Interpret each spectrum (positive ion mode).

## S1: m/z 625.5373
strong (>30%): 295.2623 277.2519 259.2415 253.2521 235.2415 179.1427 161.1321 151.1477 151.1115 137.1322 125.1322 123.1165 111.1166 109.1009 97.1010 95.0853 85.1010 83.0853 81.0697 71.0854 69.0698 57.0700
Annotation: Candidate ion formulas, none certain: C38H73O6+ (100% of fragment height). Top candidate: [M+H]+ of C38H72O6. If C38H73O6+: main product ions: 295.2623 C19H35O2+, 277.2519 C19H33O+, 259.2415 C19H31+, 253.2521 C17H33O+, 235.2415 C17H31+, 179.1427 C12H19O+, 161.1321 C12H17+, 151.1477 C11H19+, 151.1115 C10H15O+, 137.1322 C10H17+, 125.1322 C9H17+, 123.1165 C9H15+, 111.1166 C8H15+, 109.1009 C8H13+, 97.1010 C7H13+, 95.0853 C7H11+, 85.1010 C6H13+, 83.0853 C6H11+, 81.0697 C6H9+, 71.0854 C5H11+, 69.0698 C5H9+, 57.0700 C4H9+. Eluted at 519 s.

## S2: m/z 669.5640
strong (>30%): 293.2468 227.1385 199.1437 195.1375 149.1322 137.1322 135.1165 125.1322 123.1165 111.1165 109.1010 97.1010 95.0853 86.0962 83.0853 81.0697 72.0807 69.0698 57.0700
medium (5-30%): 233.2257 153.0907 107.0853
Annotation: By mass alone: 153.0907 C9H13O2+, 149.1322 C11H17+, 137.1322 C10H17+, 135.1165 C10H15+, 125.1322 C9H17+, 123.1165 C9H15+, 111.1165 C8H15+, 109.1010 C8H13+, 107.0853 C8H11+, 97.1010 C7H13+, 95.0853 C7H11+, 86.0962 C5H12N+, 83.0853 C6H11+, 81.0697 C6H9+, 72.0807 C4H10N+, 69.0698 C5H9+, 57.0700 C4H9+. Possible markers: 86.0962 (leucine or isoleucine immonium). Eluted at 484 s.

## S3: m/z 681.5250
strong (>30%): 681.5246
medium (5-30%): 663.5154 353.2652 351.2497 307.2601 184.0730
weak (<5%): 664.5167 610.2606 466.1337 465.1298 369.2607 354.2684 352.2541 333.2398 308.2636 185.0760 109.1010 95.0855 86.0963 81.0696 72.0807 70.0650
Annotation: Losses from the precursor: H2O to 663.5154. By mass alone: 109.1010 C8H13+, 95.0855 C7H11+, 86.0963 C5H12N+, 81.0696 C6H9+. Eluted at 461 s.

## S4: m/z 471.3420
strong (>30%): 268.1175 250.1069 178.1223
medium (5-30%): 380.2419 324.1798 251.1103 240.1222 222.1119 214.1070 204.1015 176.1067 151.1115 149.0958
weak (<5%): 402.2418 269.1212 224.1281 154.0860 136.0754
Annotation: Candidate ion formulas, none certain: C25H47N2O6+ (62% of fragment height). By mass alone: 151.1115 C10H15O+, 149.0958 C10H13O+. Eluted at 471 s.

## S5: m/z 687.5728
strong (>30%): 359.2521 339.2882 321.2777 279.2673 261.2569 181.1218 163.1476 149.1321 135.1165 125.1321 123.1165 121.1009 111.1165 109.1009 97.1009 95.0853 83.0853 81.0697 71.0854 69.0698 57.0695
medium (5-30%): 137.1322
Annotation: By mass alone: 163.1476 C12H19+, 149.1321 C11H17+, 137.1322 C10H17+, 135.1165 C10H15+, 125.1321 C9H17+, 123.1165 C9H15+, 121.1009 C9H13+, 111.1165 C8H15+, 109.1009 C8H13+, 97.1009 C7H13+, 95.0853 C7H11+, 83.0853 C6H11+, 81.0697 C6H9+, 71.0854 C5H11+, 69.0698 C5H9+, 57.0695 C4H9+. Eluted at 504 s.

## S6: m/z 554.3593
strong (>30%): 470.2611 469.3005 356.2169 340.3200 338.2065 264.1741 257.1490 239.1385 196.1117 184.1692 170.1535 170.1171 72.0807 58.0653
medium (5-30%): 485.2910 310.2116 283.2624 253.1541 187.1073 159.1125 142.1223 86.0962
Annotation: By mass alone: 170.1535 C10H20NO+, 170.1171 C9H16NO2+, 159.1125 C7H15N2O2+, 142.1223 C8H16NO+, 86.0962 C5H12N+, 72.0807 C4H10N+, 58.0653 C3H8N+. Possible markers: 86.0962 (leucine or isoleucine immonium). Eluted at 482 s.

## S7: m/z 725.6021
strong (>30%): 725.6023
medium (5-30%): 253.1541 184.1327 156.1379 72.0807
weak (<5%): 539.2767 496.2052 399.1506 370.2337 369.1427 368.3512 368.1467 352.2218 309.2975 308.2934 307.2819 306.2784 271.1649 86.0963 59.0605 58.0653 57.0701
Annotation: By mass alone: 156.1379 C9H18NO+, 86.0963 C5H12N+, 72.0807 C4H10N+, 59.0605 C2H7N2+, 58.0653 C3H8N+, 57.0701 C4H9+. Eluted at 518 s.

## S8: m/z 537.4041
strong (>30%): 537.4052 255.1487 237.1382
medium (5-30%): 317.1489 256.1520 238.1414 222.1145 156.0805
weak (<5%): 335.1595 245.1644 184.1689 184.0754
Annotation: Candidate ion formulas, none certain: C34H53N2O3+ (81% of fragment height). By mass alone: 156.0805 C11H10N+. Eluted at 472 s.

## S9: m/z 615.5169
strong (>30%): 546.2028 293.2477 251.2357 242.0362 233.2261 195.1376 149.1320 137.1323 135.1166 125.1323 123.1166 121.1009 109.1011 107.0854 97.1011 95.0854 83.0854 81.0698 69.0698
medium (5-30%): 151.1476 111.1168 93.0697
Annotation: Candidate ion formulas, none certain: C36H71O7+ (95% of fragment height). Top candidate: [M+H]+ of C36H70O7. If C36H71O7+: fragments: 293.2477 C19H33O2+, 251.2357 C17H31O+, 233.2261 C17H29+, 195.1376 C12H19O2+, 151.1476 C11H19+, 149.1320 C11H17+, 137.1323 C10H17+, 135.1166 C10H15+, 125.1323 C9H17+, 123.1166 C9H15+, 121.1009 C9H13+, 111.1168 C8H15+, 109.1011 C8H13+, 107.0854 C8H11+, 97.1011 C7H13+, 95.0854 C7H11+, 93.0697 C7H9+, 83.0854 C6H11+, 81.0698 C6H9+, 69.0698 C5H9+. Eluted at 471 s.

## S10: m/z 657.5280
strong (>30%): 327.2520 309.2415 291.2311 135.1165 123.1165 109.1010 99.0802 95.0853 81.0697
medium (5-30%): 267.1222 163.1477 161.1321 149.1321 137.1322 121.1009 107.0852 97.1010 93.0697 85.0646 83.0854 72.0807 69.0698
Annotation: By mass alone: 163.1477 C12H19+, 161.1321 C12H17+, 149.1321 C11H17+, 137.1322 C10H17+, 135.1165 C10H15+, 123.1165 C9H15+, 121.1009 C9H13+, 109.1010 C8H13+, 107.0852 C8H11+, 99.0802 C6H11O+, 97.1010 C7H13+, 95.0853 C7H11+, 93.0697 C7H9+, 85.0646 C5H9O+, 83.0854 C6H11+, 81.0697 C6H9+, 72.0807 C4H10N+, 69.0698 C5H9+. Eluted at 489 s.

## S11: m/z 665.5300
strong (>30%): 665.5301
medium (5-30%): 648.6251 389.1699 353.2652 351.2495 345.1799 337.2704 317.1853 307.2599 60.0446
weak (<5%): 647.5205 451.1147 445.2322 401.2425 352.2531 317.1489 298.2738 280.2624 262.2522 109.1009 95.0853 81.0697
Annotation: The ion is C38H74NaO7+. A better scan would help confirm this. Eluted at 515 s.

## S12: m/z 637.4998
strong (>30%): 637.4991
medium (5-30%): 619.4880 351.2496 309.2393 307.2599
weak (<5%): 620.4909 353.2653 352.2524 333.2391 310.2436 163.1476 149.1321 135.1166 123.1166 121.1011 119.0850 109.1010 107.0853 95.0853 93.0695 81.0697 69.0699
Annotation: Candidate ion formulas, none certain: C36H70NaO7+ (88% of fragment height). Top candidate: [M+Na]+ of C36H70O7. If C36H70NaO7+: assigned ions: 619.4880 C36H68NaO6+, 353.2653 C19H38NaO4+, 351.2496 C19H36NaO4+, 333.2391 C19H34NaO3+, 309.2393 C17H34NaO3+, 307.2599 C18H36NaO2+, 163.1476 C12H19+, 149.1321 C11H17+, 135.1166 C10H15+, 123.1166 C9H15+, 121.1011 C9H13+, 119.0850 C9H11+, 109.1010 C8H13+, 107.0853 C8H11+, 95.0853 C7H11+, 93.0695 C7H9+, 81.0697 C6H9+, 69.0699 C5H9+. Losses from the precursor: H2O to 619.4880. Eluted at 471 s.

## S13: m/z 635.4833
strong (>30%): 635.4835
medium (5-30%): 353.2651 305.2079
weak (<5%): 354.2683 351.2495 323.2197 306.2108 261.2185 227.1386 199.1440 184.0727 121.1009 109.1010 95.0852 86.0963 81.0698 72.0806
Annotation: By mass alone: 109.1010 C8H13+, 72.0806 C4H10N+. Eluted at 494 s.

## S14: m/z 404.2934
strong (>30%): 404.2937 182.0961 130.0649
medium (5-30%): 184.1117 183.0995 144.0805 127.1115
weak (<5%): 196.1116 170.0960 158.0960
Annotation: Likely formula C28H37NO ([M+H]+, ion C28H38NO+). (p = 0.83). Eluted at 482 s.
Assigned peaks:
  127.1115: C8H15O+
  130.0649: C9H8N+
  144.0805: C10H10N+
  158.0960: C11H12N+
  170.0960: C12H12N+
  182.0961: C13H12N+
  184.1117: C13H14N+
  404.2937: C28H38NO+ precursor
Ranked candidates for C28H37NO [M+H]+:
  CC(C)(O)C1CC=C2C(CCC3(C)C2CCC2Cc4c([nH]c5ccccc45)C23C)C1 0.07
  CC(C)=CC1CC2(C)C(CCC3(C)C2CCC2Cc4c([nH]c5ccccc45)C23C)O1 0.04
  other 0.89

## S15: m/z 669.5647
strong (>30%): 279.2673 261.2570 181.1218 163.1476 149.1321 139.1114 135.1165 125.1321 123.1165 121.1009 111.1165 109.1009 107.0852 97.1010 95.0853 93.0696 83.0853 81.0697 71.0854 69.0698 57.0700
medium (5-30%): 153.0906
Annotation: Ion formula probably C40H77O7+. (p = 0.59). Eluted at 505 s.
Assigned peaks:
  57.0700: C4H9+
  69.0698: C5H9+
  71.0854: C5H11+
  81.0697: C6H9+
  83.0853: C6H11+
  93.0696: C7H9+
  95.0853: C7H11+
  97.1010: C7H13+
  107.0852: C8H11+
  109.1009: C8H13+
  111.1165: C8H15+
  121.1009: C9H13+
  123.1165: C9H15+
  125.1321: C9H17+
  135.1165: C10H15+
  139.1114: C9H15O+
  149.1321: C11H17+
  153.0906: C9H13O2+
  163.1476: C12H19+
  181.1218: C11H17O2+
  261.2570: C19H33+
  279.2673: C19H35O+

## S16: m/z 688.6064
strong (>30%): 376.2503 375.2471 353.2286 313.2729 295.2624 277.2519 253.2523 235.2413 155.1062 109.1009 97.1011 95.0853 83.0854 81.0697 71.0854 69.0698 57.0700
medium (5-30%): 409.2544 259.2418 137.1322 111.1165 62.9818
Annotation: By mass alone: 155.1062 C9H15O2+, 137.1322 C10H17+, 111.1165 C8H15+, 109.1009 C8H13+, 97.1011 C7H13+, 95.0853 C7H11+, 83.0854 C6H11+, 81.0697 C6H9+, 71.0854 C5H11+, 69.0698 C5H9+, 57.0700 C4H9+. Eluted at 519 s.

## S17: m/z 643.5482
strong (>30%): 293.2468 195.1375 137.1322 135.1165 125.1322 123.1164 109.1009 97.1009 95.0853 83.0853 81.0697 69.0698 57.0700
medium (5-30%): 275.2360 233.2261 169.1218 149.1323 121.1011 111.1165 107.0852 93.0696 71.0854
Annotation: Candidate ion formulas, none certain: C38H75O7+ (100% of fragment height). Top candidate: [M+H]+ of C38H74O7. If C38H75O7+: fragment formulas: 293.2468 C19H33O2+, 275.2360 C19H31O+, 233.2261 C17H29+, 195.1375 C12H19O2+, 169.1218 C10H17O2+, 149.1323 C11H17+, 137.1322 C10H17+, 135.1165 C10H15+, 125.1322 C9H17+, 123.1164 C9H15+, 121.1011 C9H13+, 111.1165 C8H15+, 109.1009 C8H13+, 107.0852 C8H11+, 97.1009 C7H13+, 95.0853 C7H11+, 93.0696 C7H9+, 83.0853 C6H11+, 81.0697 C6H9+, 71.0854 C5H11+, 69.0698 C5H9+, 57.0700 C4H9+. Eluted at 504 s.

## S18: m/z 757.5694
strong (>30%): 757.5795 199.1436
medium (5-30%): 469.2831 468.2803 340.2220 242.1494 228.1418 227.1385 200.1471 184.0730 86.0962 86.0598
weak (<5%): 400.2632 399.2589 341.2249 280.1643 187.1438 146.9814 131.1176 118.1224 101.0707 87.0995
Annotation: By mass alone: 131.1176 C6H15N2O+, 118.1224 C6H16NO+, 101.0707 C4H9N2O+, 86.0962 C5H12N+, 86.0598 C4H8NO+. Eluted at 485 s.

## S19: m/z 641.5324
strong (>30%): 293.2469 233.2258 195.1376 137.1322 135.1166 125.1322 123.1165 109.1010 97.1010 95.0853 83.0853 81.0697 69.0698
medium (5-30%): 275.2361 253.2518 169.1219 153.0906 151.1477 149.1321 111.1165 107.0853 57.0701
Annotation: Candidate ion formulas, none certain: C38H73O7+ (100% of fragment height). Top candidate: [M+H]+ of C38H72O7. If C38H73O7+: peaks explained: 293.2469 C19H33O2+, 275.2361 C19H31O+, 253.2518 C17H33O+, 233.2258 C17H29+, 195.1376 C12H19O2+, 169.1219 C10H17O2+, 153.0906 C9H13O2+, 151.1477 C11H19+, 149.1321 C11H17+, 137.1322 C10H17+, 135.1166 C10H15+, 125.1322 C9H17+, 123.1165 C9H15+, 111.1165 C8H15+, 109.1010 C8H13+, 107.0853 C8H11+, 97.1010 C7H13+, 95.0853 C7H11+, 83.0853 C6H11+, 81.0697 C6H9+, 69.0698 C5H9+, 57.0701 C4H9+. Eluted at 460 s.

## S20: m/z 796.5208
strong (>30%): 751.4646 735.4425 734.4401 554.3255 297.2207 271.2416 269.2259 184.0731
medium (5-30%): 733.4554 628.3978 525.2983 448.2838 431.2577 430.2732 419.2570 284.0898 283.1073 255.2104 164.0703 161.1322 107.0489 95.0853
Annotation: Losses from the precursor: C2H7N to 751.4646. By mass alone: 161.1322 C12H17+, 107.0489 C7H7O+, 95.0853 C7H11+. Eluted at 510 s.

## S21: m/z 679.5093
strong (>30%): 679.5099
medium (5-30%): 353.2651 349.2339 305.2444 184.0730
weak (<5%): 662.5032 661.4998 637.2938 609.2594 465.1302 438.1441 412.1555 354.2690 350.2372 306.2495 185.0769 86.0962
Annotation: Losses from the precursor: H2O to 661.4998. By mass alone: 86.0962 C5H12N+. Eluted at 488 s.

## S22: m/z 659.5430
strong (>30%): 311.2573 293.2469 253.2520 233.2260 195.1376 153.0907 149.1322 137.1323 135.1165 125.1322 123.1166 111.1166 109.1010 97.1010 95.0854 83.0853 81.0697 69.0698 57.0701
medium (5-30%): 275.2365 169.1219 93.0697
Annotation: Candidate ion formulas, none certain: C38H75O8+ (100% of fragment height). Top candidate: [M+H]+ of C38H74O8. If C38H75O8+: peaks explained: 311.2573 C19H35O3+, 293.2469 C19H33O2+, 275.2365 C19H31O+, 253.2520 C17H33O+, 233.2260 C17H29+, 195.1376 C12H19O2+, 169.1219 C10H17O2+, 153.0907 C9H13O2+, 149.1322 C11H17+, 137.1323 C10H17+, 135.1165 C10H15+, 125.1322 C9H17+, 123.1166 C9H15+, 111.1166 C8H15+, 109.1010 C8H13+, 97.1010 C7H13+, 95.0854 C7H11+, 93.0697 C7H9+, 83.0853 C6H11+, 81.0697 C6H9+, 69.0698 C5H9+, 57.0701 C4H9+. Eluted at 461 s.

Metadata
Organism listed for the study: Alternaria
Acquired on: Q Exactive
Method: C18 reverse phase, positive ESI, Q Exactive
Material: fungal culture extract
Time: 3 weeks
Extract: ethyl acetate
Data set: Chemical and Genetic Fungal Diversity
